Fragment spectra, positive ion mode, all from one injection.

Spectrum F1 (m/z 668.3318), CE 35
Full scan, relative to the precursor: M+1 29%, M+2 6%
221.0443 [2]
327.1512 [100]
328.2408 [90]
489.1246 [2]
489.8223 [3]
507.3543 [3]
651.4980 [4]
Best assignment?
Candidate ion formulas, none certain: C30H56NO11P2+ (score 0.44, explains 82%). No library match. Eluted at 1911 s.

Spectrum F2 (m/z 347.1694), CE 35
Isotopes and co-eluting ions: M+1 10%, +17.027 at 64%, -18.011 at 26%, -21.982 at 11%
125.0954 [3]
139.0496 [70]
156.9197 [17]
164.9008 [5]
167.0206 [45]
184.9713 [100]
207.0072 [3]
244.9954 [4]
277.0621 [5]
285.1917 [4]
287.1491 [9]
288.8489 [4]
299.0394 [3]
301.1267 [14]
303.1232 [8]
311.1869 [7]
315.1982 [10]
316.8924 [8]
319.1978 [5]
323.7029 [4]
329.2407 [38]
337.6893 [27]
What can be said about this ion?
Precursor loses C2H6O to 301.1267. No formula scored well. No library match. Eluted at 1843 s.

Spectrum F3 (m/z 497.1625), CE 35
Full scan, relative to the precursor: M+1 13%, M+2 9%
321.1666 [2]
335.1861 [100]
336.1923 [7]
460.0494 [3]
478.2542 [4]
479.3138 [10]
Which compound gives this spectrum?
Candidate ion formulas, none certain: C21H30NaO12+ (score 0.56, explains 49%). Top candidate: [M+Na]+ of C21H30O12. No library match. Eluted at 1850 s.

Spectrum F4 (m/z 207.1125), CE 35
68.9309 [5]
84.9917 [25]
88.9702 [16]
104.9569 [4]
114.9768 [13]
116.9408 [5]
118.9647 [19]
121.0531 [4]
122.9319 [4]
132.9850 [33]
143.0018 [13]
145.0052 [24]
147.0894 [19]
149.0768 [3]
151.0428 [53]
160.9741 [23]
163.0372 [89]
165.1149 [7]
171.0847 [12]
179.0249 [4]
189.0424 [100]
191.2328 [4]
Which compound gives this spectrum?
Best ion formula, uncertain: C11H15N2O2+. This ion alone may not settle the call. Much of the strong signal is not assigned to this ion. Eluted at 1773 s.

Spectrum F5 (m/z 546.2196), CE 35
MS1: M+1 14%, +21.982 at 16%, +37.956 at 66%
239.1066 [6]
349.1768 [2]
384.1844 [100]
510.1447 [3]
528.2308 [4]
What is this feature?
No formula scored well. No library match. Eluted at 1912 s.

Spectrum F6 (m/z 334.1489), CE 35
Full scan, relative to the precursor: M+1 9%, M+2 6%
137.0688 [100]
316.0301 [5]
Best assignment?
Candidate ion formulas, none certain: C14H24NO8+ (score 0.40, explains 57%). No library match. Eluted at 1778 s.

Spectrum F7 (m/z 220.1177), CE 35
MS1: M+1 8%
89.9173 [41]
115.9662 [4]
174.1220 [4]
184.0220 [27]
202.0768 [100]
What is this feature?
Best ion formula, uncertain: C9H18NO5+. This scan alone may not settle the call. Much of the strong signal is not assigned to this ion. Eluted at 1827 s.

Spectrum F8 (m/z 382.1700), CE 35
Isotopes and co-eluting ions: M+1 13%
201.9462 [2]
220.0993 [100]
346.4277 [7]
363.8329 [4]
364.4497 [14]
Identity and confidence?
Candidate ion formulas, none certain: C18H29N3O2PS+ (score 0.15, explains 48%). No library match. Eluted at 1784 s.

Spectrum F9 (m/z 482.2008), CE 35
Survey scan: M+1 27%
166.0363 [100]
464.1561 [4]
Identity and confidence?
No formula scored well. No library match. Eluted at 1780 s.

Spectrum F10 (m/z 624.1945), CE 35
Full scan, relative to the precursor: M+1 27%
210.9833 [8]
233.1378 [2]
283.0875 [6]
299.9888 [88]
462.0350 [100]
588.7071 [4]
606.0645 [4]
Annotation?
Candidate ion formulas, none certain: C32H31N3NaO9+ (score 0.09, explains 80%). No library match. Eluted at 1924 s.

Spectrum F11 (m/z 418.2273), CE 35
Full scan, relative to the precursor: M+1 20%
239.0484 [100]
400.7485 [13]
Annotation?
Candidate ion formulas, none certain: C29H28N3+ (score 0.54, explains 56%); C19H37N3O3PS+ (score 0.13, explains 62%). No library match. Eluted at 1855 s.

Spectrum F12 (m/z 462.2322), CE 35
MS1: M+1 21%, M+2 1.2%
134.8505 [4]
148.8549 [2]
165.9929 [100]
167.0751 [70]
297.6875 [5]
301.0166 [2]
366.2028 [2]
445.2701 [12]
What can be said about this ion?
Candidate ion formulas, none certain: C17H42N3O5P2S+ (score 0.13, explains 58%). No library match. Eluted at 1782 s.

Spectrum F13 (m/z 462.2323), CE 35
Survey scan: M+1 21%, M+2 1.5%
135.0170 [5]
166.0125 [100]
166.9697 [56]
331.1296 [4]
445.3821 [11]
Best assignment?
No formula scored well. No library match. Eluted at 1784 s.

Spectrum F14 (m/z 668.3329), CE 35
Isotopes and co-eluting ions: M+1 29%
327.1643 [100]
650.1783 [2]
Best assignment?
Candidate ion formulas, none certain: C26H54NO18+ (score 0.34, explains 66%). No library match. Eluted at 1904 s.

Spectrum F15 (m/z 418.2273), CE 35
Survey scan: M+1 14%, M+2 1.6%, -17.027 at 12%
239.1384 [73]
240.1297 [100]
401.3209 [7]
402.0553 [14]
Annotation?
Candidate ion formulas, none certain: C19H37N3O3PS+ (score 0.14, explains 70%). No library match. Eluted at 1835 s.

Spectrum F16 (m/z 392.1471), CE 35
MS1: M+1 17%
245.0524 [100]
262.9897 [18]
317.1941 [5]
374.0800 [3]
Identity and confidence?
Candidate ion formulas, none certain: C16H27NO8P+ (score 0.12, explains 52%). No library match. Eluted at 1940 s.

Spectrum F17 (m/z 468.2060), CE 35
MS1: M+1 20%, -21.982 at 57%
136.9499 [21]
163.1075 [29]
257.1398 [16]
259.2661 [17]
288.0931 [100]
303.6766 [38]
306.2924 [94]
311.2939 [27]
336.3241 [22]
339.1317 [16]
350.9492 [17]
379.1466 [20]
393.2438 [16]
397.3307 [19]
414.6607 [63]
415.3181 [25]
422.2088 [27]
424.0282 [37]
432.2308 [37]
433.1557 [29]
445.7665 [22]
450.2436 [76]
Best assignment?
Precursor loses HCl to 432.2308. No formula scored well. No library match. Eluted at 1908 s.

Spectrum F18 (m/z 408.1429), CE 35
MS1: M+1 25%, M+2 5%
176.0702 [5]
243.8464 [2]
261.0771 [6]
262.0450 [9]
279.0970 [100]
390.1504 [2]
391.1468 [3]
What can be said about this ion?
Candidate ion formulas, none certain: C21H21F3NO4+ (score 0.15, explains 77%). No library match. Eluted at 1932 s.

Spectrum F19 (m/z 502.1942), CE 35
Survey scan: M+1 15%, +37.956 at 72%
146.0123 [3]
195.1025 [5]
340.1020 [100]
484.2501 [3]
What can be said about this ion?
Candidate ion formulas, none certain: C21H33N3O9P+ (score 0.26, explains 83%). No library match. Eluted at 1801 s.

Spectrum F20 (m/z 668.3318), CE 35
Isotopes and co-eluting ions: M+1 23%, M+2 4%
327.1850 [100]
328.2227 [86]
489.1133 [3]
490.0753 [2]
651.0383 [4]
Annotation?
Candidate ion formulas, none certain: C39H46N3O7+ (score 0.09, explains 81%). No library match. Eluted at 1910 s.

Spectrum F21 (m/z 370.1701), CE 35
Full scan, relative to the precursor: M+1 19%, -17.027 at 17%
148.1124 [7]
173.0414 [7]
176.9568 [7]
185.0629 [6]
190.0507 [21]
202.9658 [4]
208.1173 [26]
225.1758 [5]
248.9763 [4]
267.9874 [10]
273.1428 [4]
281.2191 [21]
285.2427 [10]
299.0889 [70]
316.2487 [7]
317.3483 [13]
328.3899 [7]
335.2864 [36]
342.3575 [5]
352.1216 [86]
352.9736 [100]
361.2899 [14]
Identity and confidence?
Precursor loses C6H10O5 to 208.1173. No formula scored well. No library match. Eluted at 1865 s.

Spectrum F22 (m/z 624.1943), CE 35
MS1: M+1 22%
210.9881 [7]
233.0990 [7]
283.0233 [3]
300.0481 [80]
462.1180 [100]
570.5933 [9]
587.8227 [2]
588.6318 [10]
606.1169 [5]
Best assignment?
Candidate ion formulas, none certain: C32H31N3NaO9+ (score 0.34, explains 72%). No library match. Eluted at 1928 s.

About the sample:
Listed for the study as a whole: Petroselinum crispum, blank sample
Acquired on: LTQ-FT (Thermo Fisher Scientific)
Sample metadata: treatment: greenhouse grown; organism: Petroselinum crispum; tissue: shoot; cultivar: Paramount
Data set: LC-MS analysis of parsley
Accession: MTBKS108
